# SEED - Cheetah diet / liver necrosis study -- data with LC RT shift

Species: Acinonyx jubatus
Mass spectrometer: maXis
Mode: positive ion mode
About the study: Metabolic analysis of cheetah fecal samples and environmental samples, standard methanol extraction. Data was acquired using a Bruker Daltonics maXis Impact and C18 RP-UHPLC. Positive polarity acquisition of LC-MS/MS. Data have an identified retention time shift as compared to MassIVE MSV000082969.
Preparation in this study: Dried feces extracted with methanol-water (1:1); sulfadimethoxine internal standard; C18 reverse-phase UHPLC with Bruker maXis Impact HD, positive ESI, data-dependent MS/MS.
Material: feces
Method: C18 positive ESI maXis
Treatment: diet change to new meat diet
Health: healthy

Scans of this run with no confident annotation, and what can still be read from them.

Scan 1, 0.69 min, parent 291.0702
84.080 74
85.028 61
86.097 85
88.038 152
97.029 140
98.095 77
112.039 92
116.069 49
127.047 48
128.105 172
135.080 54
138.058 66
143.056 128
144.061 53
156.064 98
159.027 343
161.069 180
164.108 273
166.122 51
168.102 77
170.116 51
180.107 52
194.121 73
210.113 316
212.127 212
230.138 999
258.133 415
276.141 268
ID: Composition C10H12N4NaO5+; not identified further. Some main peaks are unassigned, so the spectrum may be mixed.

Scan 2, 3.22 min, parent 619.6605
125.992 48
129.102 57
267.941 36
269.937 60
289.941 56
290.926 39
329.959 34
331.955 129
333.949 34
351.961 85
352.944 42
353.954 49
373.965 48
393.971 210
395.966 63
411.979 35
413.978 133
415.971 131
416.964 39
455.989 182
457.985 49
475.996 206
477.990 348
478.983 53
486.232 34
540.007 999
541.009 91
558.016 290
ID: Reads as inorganic or metal-containing ion. Confidence 0.80.

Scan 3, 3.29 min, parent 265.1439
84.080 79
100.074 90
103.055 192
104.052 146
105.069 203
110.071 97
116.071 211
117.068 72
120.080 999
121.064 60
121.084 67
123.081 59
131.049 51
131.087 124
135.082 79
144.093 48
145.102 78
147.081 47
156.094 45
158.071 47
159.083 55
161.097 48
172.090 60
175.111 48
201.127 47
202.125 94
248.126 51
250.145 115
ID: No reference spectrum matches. No confident formula. Fragments with one fitting formula: 116.071 C5H10NO2+, 110.071 C5H8N3+, 103.055 C8H7+, 84.080 C5H10N+.

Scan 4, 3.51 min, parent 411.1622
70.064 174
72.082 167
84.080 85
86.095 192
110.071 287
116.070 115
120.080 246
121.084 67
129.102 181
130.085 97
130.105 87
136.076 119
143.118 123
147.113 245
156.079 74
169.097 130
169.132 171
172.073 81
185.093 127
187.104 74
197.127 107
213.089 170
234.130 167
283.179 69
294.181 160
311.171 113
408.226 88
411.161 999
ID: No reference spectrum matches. No confident formula. Fragments with one fitting formula: 147.113 C6H15N2O2+, 143.118 C7H15N2O+, 136.076 C8H10NO+, 129.102 C6H13N2O+, 120.080 C8H10N+, 110.071 C5H8N3+. Commonly read as 136.076 (tyrosine immonium), 120.080 (phenylalanine immonium), 110.071 (histidine immonium), though other structures fit.

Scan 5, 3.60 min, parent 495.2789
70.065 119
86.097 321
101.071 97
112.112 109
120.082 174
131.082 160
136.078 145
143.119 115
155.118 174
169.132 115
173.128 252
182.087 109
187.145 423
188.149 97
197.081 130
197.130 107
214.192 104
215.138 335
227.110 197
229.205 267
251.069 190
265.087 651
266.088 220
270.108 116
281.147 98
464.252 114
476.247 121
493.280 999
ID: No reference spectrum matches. No confident formula. Fragments with one fitting formula: 155.118 C8H15N2O+, 112.112 C7H14N+, 101.071 C4H9N2O+, 70.065 C4H8N+.

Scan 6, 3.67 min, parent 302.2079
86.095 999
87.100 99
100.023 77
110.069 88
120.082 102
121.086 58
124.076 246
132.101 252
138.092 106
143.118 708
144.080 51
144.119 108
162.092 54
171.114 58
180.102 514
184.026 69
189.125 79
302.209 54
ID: Best ion formula, uncertain: C14H28N3O4+. A better scan would help confirm this.

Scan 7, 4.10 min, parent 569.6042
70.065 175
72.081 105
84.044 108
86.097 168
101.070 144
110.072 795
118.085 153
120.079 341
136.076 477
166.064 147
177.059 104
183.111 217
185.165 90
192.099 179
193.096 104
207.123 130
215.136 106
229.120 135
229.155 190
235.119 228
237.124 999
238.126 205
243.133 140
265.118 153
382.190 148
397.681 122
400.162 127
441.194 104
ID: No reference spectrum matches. No confident formula. Fragments with one fitting formula: 136.076 C8H10NO+, 86.097 C5H12N+, 84.044 C4H6NO+, 72.081 C4H10N+, 70.065 C4H8N+. Commonly read as 136.076 (tyrosine immonium), 86.097 (leucine or isoleucine immonium), 70.065 (proline immonium), though other structures fit.

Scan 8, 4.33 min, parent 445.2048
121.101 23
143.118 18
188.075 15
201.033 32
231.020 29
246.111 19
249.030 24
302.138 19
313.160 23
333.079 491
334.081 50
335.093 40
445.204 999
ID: Best ion formula, uncertain: C19H34NaO10+. Class: Fatty Acyls. Confidence 0.54.
Peak formulas, by exact mass: 121.101: C9H13+; 333.079: C11H18NaO10+; 445.204: precursor
Structure candidates for C19H34O10 [M+Na]+, most likely first: 1-Octen-3-yl primeveroside, C=CC(CCCCC)OC1OC(COC2OCC(O)C(O)C2O)C(O)C(O)C1O: 24%; something else: 76%
